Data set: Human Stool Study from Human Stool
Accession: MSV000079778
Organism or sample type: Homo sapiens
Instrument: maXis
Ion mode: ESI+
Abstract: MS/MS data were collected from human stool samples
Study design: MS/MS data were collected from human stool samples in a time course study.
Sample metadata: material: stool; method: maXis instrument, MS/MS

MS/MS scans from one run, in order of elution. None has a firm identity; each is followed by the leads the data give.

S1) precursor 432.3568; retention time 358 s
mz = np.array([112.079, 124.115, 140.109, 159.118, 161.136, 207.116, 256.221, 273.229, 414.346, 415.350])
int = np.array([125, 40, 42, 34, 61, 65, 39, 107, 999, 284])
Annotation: Neutral losses: H2O to 414.346. Tentative formulas, best first: C26H46N3O2+ (48% of fragment height). Top candidate: [M+H]+ of C26H45N3O2. If C26H46N3O2+: main product ions: 414.346 C26H44N3O+, 273.229 C18H29N2+, 207.116 C16H15+, 140.109 C8H14NO+. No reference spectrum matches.

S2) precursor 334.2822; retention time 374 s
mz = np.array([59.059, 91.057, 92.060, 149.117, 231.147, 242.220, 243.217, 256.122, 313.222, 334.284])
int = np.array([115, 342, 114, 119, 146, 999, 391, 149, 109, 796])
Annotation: Neutral losses: C3H9NO2 to 243.217. By mass alone: 59.059 C2H7N2+. Formula: undetermined. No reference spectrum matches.

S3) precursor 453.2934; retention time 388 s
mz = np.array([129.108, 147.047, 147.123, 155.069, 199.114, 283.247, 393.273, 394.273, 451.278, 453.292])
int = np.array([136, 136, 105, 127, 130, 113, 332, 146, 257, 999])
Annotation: Neutral losses: C2H4O2 to 393.273. By mass alone: 147.123 C5H15N4O+. Formula: undetermined. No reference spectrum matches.

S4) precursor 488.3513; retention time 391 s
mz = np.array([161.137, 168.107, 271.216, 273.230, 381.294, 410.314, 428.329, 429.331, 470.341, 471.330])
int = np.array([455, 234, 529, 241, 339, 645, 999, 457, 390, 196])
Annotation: Neutral losses: H2O to 470.341, C2H4O2 to 428.329. Formula: undetermined. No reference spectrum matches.

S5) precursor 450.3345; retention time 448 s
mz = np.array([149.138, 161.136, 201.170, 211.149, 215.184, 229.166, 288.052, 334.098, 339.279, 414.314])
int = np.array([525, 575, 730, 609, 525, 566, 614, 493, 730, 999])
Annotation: Neutral losses: 2 H2O to 414.314. By mass alone: 149.138 C5H17N4O+. Formula: undetermined. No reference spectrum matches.

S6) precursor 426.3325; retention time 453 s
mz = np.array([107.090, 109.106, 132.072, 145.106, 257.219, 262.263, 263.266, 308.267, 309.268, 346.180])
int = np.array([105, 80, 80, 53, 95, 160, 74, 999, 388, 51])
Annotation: Tentative formulas, best first: C23H44N3O4+ (51% of fragment height). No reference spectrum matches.

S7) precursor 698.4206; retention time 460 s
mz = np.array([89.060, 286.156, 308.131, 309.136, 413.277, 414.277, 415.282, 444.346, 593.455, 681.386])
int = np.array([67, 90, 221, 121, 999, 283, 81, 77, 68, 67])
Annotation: By mass alone: 89.060 C4H9O2+. Tentative formulas, best first: C33H65NO12P+ (78% of fragment height). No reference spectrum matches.

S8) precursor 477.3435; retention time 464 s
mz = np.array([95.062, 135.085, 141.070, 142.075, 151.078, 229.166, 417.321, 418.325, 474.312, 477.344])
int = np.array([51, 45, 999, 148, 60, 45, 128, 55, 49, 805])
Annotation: Neutral losses: C2H4O2 to 417.321. By mass alone: 95.062 C5H7N2+. Formula: undetermined. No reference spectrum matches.

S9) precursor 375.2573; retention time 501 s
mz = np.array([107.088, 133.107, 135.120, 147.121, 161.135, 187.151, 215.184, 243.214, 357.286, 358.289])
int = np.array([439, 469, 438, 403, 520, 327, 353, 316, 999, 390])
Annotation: Ion formula probably C23H35O4+. This scan alone may not settle the call. Some main peaks are unassigned, so the spectrum may be mixed.

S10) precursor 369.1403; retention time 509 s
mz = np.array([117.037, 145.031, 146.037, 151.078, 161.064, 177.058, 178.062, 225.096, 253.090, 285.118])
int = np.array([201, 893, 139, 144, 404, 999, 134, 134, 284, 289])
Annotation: Tentative formulas, best first: C18H25O6S+ (97% of fragment height). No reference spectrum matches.

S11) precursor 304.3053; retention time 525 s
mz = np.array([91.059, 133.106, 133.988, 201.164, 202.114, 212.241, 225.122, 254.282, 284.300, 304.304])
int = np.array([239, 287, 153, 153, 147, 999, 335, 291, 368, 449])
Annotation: Neutral losses: HF to 284.300. Formula: undetermined. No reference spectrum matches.

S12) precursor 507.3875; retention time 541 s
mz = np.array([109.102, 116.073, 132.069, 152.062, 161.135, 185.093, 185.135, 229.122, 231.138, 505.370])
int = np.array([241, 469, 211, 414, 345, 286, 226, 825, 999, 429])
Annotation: By mass alone: 116.073 C5H10NO2+, 109.102 C8H13+. Formula: undetermined. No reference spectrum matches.

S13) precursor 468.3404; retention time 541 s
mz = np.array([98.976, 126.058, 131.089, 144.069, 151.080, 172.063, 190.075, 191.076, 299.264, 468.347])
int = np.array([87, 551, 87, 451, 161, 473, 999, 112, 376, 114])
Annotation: Formula: undetermined. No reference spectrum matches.

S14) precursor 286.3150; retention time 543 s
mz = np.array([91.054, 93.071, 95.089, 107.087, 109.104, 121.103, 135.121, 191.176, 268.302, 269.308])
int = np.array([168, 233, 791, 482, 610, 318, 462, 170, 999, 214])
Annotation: Formula: undetermined. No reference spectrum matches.

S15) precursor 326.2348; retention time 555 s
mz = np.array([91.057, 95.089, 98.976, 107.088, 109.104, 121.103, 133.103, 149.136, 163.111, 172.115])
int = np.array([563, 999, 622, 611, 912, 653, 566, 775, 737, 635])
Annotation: By mass alone: 121.103 C9H13+. Formula: undetermined. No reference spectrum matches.

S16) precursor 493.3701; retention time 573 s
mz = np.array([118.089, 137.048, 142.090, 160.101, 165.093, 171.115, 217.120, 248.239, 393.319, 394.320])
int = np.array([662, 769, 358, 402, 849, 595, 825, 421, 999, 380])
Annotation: Formula: undetermined. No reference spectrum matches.

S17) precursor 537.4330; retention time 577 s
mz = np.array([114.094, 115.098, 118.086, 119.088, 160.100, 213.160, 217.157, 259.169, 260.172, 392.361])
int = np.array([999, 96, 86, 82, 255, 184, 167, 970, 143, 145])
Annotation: By mass alone: 118.086 C5H12NO2+. Formula: undetermined. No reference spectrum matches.

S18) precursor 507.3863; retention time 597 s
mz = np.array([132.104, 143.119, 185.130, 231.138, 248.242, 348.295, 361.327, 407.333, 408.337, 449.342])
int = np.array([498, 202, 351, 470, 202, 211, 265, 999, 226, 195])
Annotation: Neutral losses: C6H10O4 to 361.327. Formula: undetermined. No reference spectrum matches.

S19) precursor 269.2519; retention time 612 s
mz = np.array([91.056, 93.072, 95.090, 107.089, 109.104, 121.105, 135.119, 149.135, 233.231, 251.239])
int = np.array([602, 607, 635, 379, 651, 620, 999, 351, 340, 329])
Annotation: Neutral losses: 2 H2O to 233.231. Formula: undetermined. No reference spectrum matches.

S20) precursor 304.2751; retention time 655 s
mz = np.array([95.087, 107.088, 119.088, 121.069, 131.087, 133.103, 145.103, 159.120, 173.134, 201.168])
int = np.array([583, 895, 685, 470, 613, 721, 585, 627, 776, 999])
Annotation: By mass alone: 95.087 C7H11+. Formula: undetermined. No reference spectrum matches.

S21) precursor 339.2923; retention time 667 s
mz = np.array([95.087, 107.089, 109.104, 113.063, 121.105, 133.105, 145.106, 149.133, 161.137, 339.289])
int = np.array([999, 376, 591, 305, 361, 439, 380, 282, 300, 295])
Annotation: By mass alone: 149.133 C11H17+, 95.087 C7H11+. Formula: undetermined. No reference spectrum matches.

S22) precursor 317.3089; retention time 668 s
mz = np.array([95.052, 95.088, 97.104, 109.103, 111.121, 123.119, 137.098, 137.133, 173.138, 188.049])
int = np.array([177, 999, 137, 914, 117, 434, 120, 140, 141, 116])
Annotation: Formula: undetermined. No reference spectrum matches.

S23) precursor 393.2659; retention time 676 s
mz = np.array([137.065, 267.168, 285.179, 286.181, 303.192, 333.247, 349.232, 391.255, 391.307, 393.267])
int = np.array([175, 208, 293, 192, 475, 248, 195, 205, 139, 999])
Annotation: Neutral losses: C2H4O2 to 333.247. Formula: undetermined. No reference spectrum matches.

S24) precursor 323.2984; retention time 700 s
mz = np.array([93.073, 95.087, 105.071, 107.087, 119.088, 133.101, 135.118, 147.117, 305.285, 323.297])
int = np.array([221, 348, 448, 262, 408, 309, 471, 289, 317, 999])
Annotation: By mass alone: 135.118 C10H15+, 107.087 C8H11+, 95.087 C7H11+. Formula: undetermined. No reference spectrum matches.

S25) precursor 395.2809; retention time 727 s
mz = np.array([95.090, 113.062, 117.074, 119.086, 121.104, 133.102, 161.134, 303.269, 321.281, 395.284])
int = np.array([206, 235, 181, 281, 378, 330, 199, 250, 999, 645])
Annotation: Neutral losses: C2H2O3 to 321.281. By mass alone: 113.062 C6H9O2+. Formula: undetermined. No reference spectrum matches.

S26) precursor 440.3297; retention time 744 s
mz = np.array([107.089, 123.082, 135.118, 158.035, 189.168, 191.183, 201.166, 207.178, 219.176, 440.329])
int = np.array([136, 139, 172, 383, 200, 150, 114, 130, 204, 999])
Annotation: By mass alone: 135.118 C10H15+, 123.082 C8H11O+. Formula: undetermined. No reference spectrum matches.

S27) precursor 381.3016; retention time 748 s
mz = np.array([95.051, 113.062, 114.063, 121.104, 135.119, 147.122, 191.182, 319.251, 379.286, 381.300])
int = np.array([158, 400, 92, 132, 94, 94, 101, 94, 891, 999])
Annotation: By mass alone: 95.051 C6H7O+. Formula: undetermined. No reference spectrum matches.

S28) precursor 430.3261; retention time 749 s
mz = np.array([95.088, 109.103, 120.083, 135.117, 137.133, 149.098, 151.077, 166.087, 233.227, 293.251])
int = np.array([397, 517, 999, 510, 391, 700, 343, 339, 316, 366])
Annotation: Ion formula probably C27H44NO3+. This scan alone may not settle the call. Some main peaks are unassigned, so the spectrum may be mixed.

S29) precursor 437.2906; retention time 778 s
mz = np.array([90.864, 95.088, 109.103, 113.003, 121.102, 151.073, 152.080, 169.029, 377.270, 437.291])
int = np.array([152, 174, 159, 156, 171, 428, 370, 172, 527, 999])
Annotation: Neutral losses: C2H4O2 to 377.270. By mass alone: 121.102 C9H13+, 109.103 C8H13+. Formula: undetermined. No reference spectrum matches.

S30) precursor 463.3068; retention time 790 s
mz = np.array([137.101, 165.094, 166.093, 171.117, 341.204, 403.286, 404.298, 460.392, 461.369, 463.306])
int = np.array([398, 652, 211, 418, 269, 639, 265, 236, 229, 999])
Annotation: Neutral losses: C2H4O2 to 403.286. Formula: undetermined. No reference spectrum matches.

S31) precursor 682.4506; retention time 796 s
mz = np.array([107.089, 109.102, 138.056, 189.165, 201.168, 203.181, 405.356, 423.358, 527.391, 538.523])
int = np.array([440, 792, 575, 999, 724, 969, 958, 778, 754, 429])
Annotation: C44H60NO5+; most likely C44H59NO5 as [M+H]+. No structure assigned. This scan alone may not settle the call. Confidence 0.75.
Ranked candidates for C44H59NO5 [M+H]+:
- 7-Epizucchini factor A, CC1(COC(=O)c2ccccc2)CCC2(C)CCC3(C)C4=C(CCC3(C)C2C1)C1(C)CCC(OC(=O)c2ccc(N)cc2)C(C)(C)C1CC4O (30%)
- other (70%)
Peak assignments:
- 109.102: C8H13+
- 138.056: C7H8NO2+
- 189.165: C14H21+
- 203.181: C15H23+
- 423.358: C30H47O+
- 527.391: C37H51O2+ loss of C7H9NO3

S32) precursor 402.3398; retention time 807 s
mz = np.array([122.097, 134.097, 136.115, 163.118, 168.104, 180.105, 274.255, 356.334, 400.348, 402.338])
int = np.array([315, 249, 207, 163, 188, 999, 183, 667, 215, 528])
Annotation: Neutral losses: CH2O2 to 356.334. By mass alone: 122.097 C8H12N+. Tentative formulas, best first: C23H48NO2S+ (54% of fragment height). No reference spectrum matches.

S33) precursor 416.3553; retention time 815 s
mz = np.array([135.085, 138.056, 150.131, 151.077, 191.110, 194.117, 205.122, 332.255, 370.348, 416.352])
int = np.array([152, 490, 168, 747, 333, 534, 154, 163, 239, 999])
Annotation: Neutral losses: CH2O2 to 370.348. Tentative formulas, best first: C27H46NO2+ (73% of fragment height); C24H50NO2S+ (79% of fragment height). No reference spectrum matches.

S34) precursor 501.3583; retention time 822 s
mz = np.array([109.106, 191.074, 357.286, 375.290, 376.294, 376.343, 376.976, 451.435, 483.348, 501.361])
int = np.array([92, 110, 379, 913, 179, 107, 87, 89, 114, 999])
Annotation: Neutral losses: H2O to 483.348. Formula: undetermined. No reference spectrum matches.
